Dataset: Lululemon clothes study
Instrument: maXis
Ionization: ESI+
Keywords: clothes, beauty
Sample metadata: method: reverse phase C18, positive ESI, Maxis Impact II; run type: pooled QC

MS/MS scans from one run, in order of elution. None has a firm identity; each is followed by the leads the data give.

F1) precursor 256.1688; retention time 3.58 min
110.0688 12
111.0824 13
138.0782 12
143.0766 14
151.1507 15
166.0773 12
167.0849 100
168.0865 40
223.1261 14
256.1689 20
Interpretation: Ion formula probably C17H22NO+.

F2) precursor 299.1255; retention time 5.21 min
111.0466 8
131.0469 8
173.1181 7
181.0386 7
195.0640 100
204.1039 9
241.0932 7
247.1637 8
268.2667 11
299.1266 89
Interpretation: Ion formula probably C18H19O4+. (p = 0.58).
Peaks: 195.0640: C10H11O4+ | 299.1266: C18H19O4+ precursor
Ranked candidates for C18H18O4 [M+H]+: 3-phenyl-1-(2,4,6-trimethoxyphenyl)prop-2-en-1-one, COc1cc(OC)c(C(=O)C=Cc2ccccc2)c(OC)c1, p=6% | 5-hydroxy-7-methoxy-6,8-dimethylflavanone, COc1c(C)c(O)c2c(c1C)OC(c1ccccc1)CC2=O, p=5% | something else, p=89%

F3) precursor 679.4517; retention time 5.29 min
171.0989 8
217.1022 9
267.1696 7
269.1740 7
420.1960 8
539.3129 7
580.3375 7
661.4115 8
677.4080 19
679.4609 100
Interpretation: Ion formula probably C33H68NaO12+. Another ion of the same compound would help confirm this.

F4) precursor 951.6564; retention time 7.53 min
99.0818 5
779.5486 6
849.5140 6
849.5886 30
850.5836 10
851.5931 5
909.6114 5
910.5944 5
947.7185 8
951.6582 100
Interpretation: Ion formula probably C48H96NaO16+. Another ion of the same compound would help confirm this. (p = 0.80).
Peaks: 99.0818: C6H11O+ | 909.6114: C45H90NaO16+ loss of C3H6 | 951.6582: C48H96NaO16+ precursor

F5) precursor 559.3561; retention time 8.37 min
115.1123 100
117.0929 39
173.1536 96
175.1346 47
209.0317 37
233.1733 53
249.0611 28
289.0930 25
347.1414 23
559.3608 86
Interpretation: Low-mass fragments fit 117.0929 C6H13O2+.

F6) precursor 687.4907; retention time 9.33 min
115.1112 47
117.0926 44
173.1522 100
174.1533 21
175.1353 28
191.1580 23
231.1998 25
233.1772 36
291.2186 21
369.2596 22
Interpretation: Low-mass fragments fit 117.0926 C6H13O2+.

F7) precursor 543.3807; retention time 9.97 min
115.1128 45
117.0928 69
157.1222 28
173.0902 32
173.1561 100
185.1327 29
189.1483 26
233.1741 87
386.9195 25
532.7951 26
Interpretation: Low-mass fragments fit 117.0928 C6H13O2+.
